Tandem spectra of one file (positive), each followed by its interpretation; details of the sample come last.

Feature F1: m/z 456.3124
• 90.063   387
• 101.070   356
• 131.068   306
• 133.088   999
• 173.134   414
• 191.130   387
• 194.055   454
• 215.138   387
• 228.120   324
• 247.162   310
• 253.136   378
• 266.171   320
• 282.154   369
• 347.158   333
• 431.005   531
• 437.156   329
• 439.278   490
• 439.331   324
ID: Small ions: 101.070 C4H9N2O+. Observed at 249 s.

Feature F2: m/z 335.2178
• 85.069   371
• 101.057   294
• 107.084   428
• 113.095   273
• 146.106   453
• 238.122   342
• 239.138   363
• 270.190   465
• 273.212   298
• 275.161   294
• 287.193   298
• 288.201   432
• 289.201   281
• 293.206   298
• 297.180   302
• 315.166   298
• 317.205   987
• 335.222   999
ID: Ion formula probably C20H31O4+. A better scan would help confirm this. Much of the strong signal is not assigned to this ion. Observed at 248 s.

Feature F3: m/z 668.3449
• 117.089   49 <C6H13O2+>
• 126.104   60
• 149.024   131 <C8H5O3+>
• 177.109   65
• 193.049   999 <C10H9O4+>
• 237.075   616 <C12H13O5+>
• 238.080   136
• 281.098   75
• 282.107   49
• 325.126   61 <C16H21O7+>
• 369.158   97
• 413.187   55
• 622.030   460
• 651.323   248 <C30H51O15+ (loss of NH3)>
• 652.329   113
• 656.913   80
• 666.450   78
• 668.348   771 <C30H54NO15+ (precursor)>
ID: Likely formula C30H50O15 ([M+NH4]+, ion C30H54NO15+). A better scan would help confirm this. Observed at 219 s.

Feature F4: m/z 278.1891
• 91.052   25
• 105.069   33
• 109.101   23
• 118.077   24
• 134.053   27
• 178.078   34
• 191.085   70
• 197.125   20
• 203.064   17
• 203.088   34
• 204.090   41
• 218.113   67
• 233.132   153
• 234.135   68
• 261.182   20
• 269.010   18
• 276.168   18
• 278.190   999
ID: The ion is C20H24N+. Observed at 249 s.

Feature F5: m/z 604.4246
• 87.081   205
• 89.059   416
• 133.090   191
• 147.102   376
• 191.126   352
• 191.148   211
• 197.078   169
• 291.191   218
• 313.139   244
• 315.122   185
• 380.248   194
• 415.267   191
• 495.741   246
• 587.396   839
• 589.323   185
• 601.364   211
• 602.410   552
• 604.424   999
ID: Neutral losses: NH3 to 587.396. Small ions: 89.059 C4H9O2+. Observed at 239 s.

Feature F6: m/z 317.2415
• 94.066   53 <C6H8N+>
• 105.036   45
• 111.115   64 <C8H15+>
• 125.096   48 <C8H13O+ (loss of C8H20N2O3)>
• 166.070   51
• 198.184   999 <C12H24NO+ (loss of C4H9NO3)>
• 199.188   237
• 217.084   47
• 243.209   46 <C13H27N2O2+ (loss of C3H6O2)>
• 265.063   56
• 272.212   43
• 273.188   51
• 280.892   45
• 299.197   64
• 300.212   43
• 307.036   54
• 315.155   93
• 317.242   987 <C16H33N2O4+ (precursor)>
ID: Likely 2-[2-(decanoylamino)ethyl-(2-hydroxyethyl)amino]acetic acid, CCCCCCCCCC(=O)NCCN(CCO)CC(=O)O (C16H32N2O4, [M+H]+). A better scan would help confirm this. Observed at 236 s.
Candidates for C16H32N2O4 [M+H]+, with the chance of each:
2-[2-(decanoylamino)ethyl-(2-hydroxyethyl)amino]acetic acid, CCCCCCCCCC(=O)NCCN(CCO)CC(=O)O 71%
other 29%

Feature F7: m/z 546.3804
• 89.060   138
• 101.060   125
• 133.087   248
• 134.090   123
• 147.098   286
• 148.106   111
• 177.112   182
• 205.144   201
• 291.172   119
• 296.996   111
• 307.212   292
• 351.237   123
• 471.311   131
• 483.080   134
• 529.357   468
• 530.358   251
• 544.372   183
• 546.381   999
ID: Neutral losses: NH3 to 529.357. Small ions: 148.106 C5H14N3O2+, 89.060 C4H9O2+. Observed at 221 s.

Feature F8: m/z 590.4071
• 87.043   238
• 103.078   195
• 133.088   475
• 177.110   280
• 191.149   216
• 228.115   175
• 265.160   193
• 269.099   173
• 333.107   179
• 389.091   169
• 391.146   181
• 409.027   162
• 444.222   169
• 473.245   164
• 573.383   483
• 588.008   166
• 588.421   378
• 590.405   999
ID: Neutral losses: NH3 to 573.383. Small ions: 87.043 C4H7O2+. Observed at 227 s.

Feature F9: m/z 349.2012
• 167.085   78 <C13H11+ (loss of C7H18O5)>
• 171.103   65 <C9H15O3+ (loss of C11H14O2)>
• 175.075   66 <C11H11O2+ (loss of C9H18O3)>
• 186.187   66
• 209.132   72
• 219.117   91 <C17H15+ (loss of C3H14O5)>
• 225.171   75
• 234.134   91
• 257.191   128 <C18H25O+ (loss of C2H4O4)>
• 259.211   66
• 285.183   268 <C19H25O2+ (loss of CH2O2 + H2O)>
• 287.199   152 <C19H27O2+ (loss of CH2O3)>
• 303.194   144 <C19H27O3+ (loss of CH2O2)>
• 315.201   110
• 331.188   999 <C20H27O4+ (loss of H2O)>
• 332.193   140
• 333.205   146
• 347.175   75
ID: Likely formula C20H28O5 ([M+H]+, ion C20H29O5+). Observed at 238 s.

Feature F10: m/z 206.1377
• 102.056   141 <C4H8NO2+ (loss of C5H12O2)>
• 145.101   68
• 160.072   113
• 160.101   70
• 163.933   60
• 170.123   44
• 187.111   41
• 188.127   265 <C9H18NO3+ (loss of H2O)>
• 189.133   85
• 206.139   999 <C9H20NO4+ (precursor)>
ID: Tentatively Dexpanthenol, CC(C)(CO)C(O)C(=O)NCCCO (C9H19NO4, [M+H]+). Observed at 243 s.
Candidates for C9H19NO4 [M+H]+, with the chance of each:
Dexpanthenol, CC(C)(CO)C(O)C(=O)NCCCO 61%
2-propylazepane-3,4,5,6-tetrol, CCCC1NCC(O)C(O)C(O)C1O 4%
other 35%

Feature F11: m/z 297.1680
• 100.080   125
• 173.134   214 <C13H17+ (loss of C3H8O5)>
• 174.099   221
• 195.968   153
• 201.091   174 <C13H13O2+ (loss of C3H12O3)>
• 205.155   165
• 206.164   129
• 215.146   132
• 227.058   172
• 233.153   999 <C15H21O2+ (loss of CH2O2 + H2O)>
• 234.155   113
• 244.142   190
• 251.162   614 <C15H23O3+ (loss of CH2O2)>
• 257.250   118
• 277.139   118
• 279.117   209
• 279.164   291
• 297.169   463 <C16H25O5+ (precursor)>
ID: Ion formula probably C16H25O5+. Observed at 217 s.

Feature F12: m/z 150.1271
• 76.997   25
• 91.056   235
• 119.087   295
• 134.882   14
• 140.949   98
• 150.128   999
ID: The ion is C10H16N+. Observed at 223 s.

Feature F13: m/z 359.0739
• 81.070   31
• 121.028   31
• 149.025   96
• 192.078   33
• 193.050   999 <C10H9O4+ (loss of C8H6O4)>
• 193.108   38
• 194.055   179
• 195.055   28
• 226.056   36
• 239.095   27
• 275.161   28
• 277.164   33
• 297.146   27
• 299.118   27
• 313.071   43 <C17H13O6+ (loss of CH2O2)>
• 341.068   120 <C18H13O7+ (loss of H2O)>
• 351.706   28
• 359.074   182 <C18H15O8+ (precursor)>
ID: Likely formula C18H14O8 ([M+H]+, ion C18H15O8+). A better scan would help confirm this. Observed at 249 s.
Candidates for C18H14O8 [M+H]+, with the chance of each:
O=C(OCCOC(=O)c1ccc2c(c1)OCO2)c1ccc2c(c1)OCO2 11%
O=C(O)c1ccccc1C(=O)OCCOC(=O)c1ccccc1C(=O)O 9%
4-[2-(4-carboxybenzoyl)oxyethoxycarbonyl]benzoic acid, O=C(O)c1ccc(C(=O)OCCOC(=O)c2ccc(C(=O)O)cc2)cc1 8%
3-[2-(3-carboxybenzoyl)oxyethoxycarbonyl]benzoic acid, O=C(O)c1cccc(C(=O)OCCOC(=O)c2cccc(C(=O)O)c2)c1 4%
other 68%

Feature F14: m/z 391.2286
• 152.109   127
• 171.109   95
• 177.091   496 <C11H13O2+>
• 207.099   448
• 208.095   119 <C11H14NO3+ (loss of C4H17N5O3)>
• 240.177   87
• 283.152   999
• 301.166   114
• 354.275   89
• 358.007   95
• 359.202   360 <C14H27N6O5+ (loss of CH4O)>
• 360.203   96
• 368.237   92
• 371.719   140
• 373.222   114 <C15H29N6O5+ (loss of H2O)>
• 377.227   170
• 378.224   131
• 385.002   106
ID: Tentatively Hexa(methoxymethyl)melamine, COCN(COC)c1nc(N(COC)COC)nc(N(COC)COC)n1 (C15H30N6O6, [M+H]+). Class: Organonitrogen compounds. Observed at 238 s.
Candidates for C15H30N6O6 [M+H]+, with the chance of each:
Hexa(methoxymethyl)melamine, COCN(COC)c1nc(N(COC)COC)nc(N(COC)COC)n1 60%
other 40%

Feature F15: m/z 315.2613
• 131.093   22
• 149.065   27
• 212.201   999 <C13H26NO+ (loss of C4H9NO2)>
• 213.203   162
• 315.264   273 <C17H35N2O3+ (precursor)>
ID: Tentatively 2-[3-(decanoylamino)propyl-dimethylazaniumyl]acetate, CCCCCCCCCC(=O)NCCC[N+](C)(C)CC(=O)[O-] (C17H34N2O3, [M+H]+). A better scan would help confirm this. Observed at 239 s.
Candidates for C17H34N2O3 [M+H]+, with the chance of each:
2-[3-(decanoylamino)propyl-dimethylazaniumyl]acetate, CCCCCCCCCC(=O)NCCC[N+](C)(C)CC(=O)[O-] 56%
other 44%

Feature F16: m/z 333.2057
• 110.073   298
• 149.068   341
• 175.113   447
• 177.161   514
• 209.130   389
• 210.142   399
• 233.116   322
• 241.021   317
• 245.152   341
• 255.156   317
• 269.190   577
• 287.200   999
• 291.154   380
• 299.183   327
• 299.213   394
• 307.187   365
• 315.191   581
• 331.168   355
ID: Neutral losses: CH2O2 to 287.200, CH2O2 + H2O to 269.190. Observed at 223 s.

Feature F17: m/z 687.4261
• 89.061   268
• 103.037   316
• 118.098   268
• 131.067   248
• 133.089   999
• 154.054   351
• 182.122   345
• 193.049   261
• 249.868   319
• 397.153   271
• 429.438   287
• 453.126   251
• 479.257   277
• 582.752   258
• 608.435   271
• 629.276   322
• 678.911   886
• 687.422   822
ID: Small ions: 118.098 C4H12N3O+, 103.037 C4H7O3+, 89.061 C4H9O2+. Observed at 223 s.

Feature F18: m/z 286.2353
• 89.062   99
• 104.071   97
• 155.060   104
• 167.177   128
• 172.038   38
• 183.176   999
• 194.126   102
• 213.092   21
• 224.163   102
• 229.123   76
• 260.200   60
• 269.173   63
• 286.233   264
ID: Small ions: 167.177 C12H23+, 104.071 C4H10NO2+. Observed at 250 s.

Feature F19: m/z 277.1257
• 98.105   76
• 107.088   81
• 115.038   100 <C5H7O3+ (loss of C7H14O4)>
• 116.044   108
• 129.019   100 <C5H5O4+ (loss of C7H16O3)>
• 131.917   77
• 139.001   68
• 157.050   999 <C7H9O4+ (loss of C5H12O3)>
• 158.057   157
• 199.116   85
• 203.029   86
• 203.099   304
• 213.076   178 <C10H13O5+ (loss of C2H8O2)>
• 214.169   109
• 231.180   137
• 247.174   79
• 259.165   85
• 259.183   77
ID: [M+H]+ of C12H20O7; probably Triethyl citrate, CCOC(=O)CC(O)(CC(=O)OCC)C(=O)OCC or a near isomer. Class: Carboxylic acids and derivatives. Observed at 232 s.
Candidates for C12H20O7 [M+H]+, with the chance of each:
Triethyl citrate, CCOC(=O)CC(O)(CC(=O)OCC)C(=O)OCC 47%
other 53%

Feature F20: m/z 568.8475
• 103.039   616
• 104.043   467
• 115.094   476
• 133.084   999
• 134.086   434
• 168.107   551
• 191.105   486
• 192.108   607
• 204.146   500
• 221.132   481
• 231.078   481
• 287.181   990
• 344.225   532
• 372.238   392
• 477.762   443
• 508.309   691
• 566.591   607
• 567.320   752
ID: Unknown. Observed at 214 s.

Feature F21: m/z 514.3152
• 89.061   686 <C4H9O2+>
• 103.038   674 <C4H7O3+>
• 131.067   452
• 133.088   999
• 141.092   334 <C8H13O2+>
• 146.097   389 <C10H12N+>
• 164.107   367 <C10H14NO+>
• 177.112   410 <C8H17O4+>
• 188.106   361 <C12H14NO+>
• 195.089   346
• 215.128   622 <C11H19O4+>
• 220.135   325 <C13H18NO2+>
• 221.137   489 <C10H21O5+>
• 232.134   331 <C14H18NO2+>
• 235.813   316
• 309.192   461 <C14H29O7+>
• 488.961   340
• 514.315   343 <C23H48NO11+ (precursor)>
ID: Ion formula probably C23H48NO11+. A better scan would help confirm this. Observed at 229 s.
Candidates, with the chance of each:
C#CCOCCOCCOCCOCCOCCOCCOCCOCCOCCOCCO as [M+NH4]+ 13%
CC(C)(C)OC(=O)NCCOCCOCCOCCOCCOCCOCCOCCOCCO as [M+H]+ 3%
other 84%

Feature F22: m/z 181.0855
• 95.051   197 <C6H7O+ (loss of C4H6O2)>
• 95.973   68
• 99.013   61
• 121.028   63 <C7H5O2+ (loss of C3H8O)>
• 121.047   62
• 122.033   98
• 139.041   999 <C7H7O3+ (loss of C3H6)>
• 140.046   191
• 141.956   61
• 181.088   229
ID: Tentatively Propylparaben, CCCOC(=O)c1ccc(O)cc1 (C10H12O3, [M+H]+). Class: Benzene and substituted derivatives. Observed at 254 s.
Candidates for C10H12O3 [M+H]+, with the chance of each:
Propylparaben, CCCOC(=O)c1ccc(O)cc1 55%
Isopropylparaben, CC(C)OC(=O)c1ccc(O)cc1 33%
4-Isopropoxybenzoic acid, CC(C)Oc1ccc(C(=O)O)cc1 3%
other 9%

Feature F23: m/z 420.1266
• 89.061   251 <C4H9O2+>
• 125.132   225
• 193.050   999 <C10H9O4+>
• 195.145   208
• 201.114   200
• 237.072   211
• 238.073   288 <C11H12NO5+ (loss of C9H10O4)>
• 283.172   217
• 289.186   254
• 318.220   291
• 341.068   808 <C18H13O7+ (loss of C2H9NO2)>
• 359.073   519 <C18H15O8+ (loss of C2H7NO)>
• 360.088   188
• 383.266   214
• 385.089   442 <C20H17O8+ (loss of H2O + NH3)>
• 388.077   217
• 403.112   211
• 418.254   211
ID: The ion is C20H22NO9+. Class: Benzene and substituted derivatives. A better scan would help confirm this. Observed at 251 s.

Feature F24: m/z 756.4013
• 133.089   360
• 135.107   156
• 175.092   163
• 177.113   256 <C8H17O4+>
• 193.049   263 <C10H9O4+>
• 237.075   282 <C12H13O5+>
• 327.132   189
• 328.213   213 <C17H30NO5+>
• 401.127   167
• 541.340   159 <C29H49O9+>
• 621.833   250
• 684.419   185 <C32H62NO14+ (loss of C2O3)>
• 727.859   176
• 745.537   232
• 753.476   204
• 753.990   367
• 754.893   180
• 756.407   999 <C34H62NO17+ (precursor)>
ID: Ion formula probably C34H62NO17+. A better scan would help confirm this. Observed at 225 s.

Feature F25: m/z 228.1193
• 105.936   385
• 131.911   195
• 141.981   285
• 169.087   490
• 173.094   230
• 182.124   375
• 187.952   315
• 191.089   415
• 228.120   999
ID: Ion formula probably C9H19NNaO4+. Another ion of the same compound would help confirm this. Observed at 232 s.

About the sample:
Organism or sample type: Homo sapiens
Acquired on: maXis
Study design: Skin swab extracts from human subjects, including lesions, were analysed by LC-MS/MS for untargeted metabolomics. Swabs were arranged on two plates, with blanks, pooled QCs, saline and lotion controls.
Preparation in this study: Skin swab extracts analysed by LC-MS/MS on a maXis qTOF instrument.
Sample: material: skin swab extract
Study: skin swabs
Keywords: skin swabs, lesions
Repository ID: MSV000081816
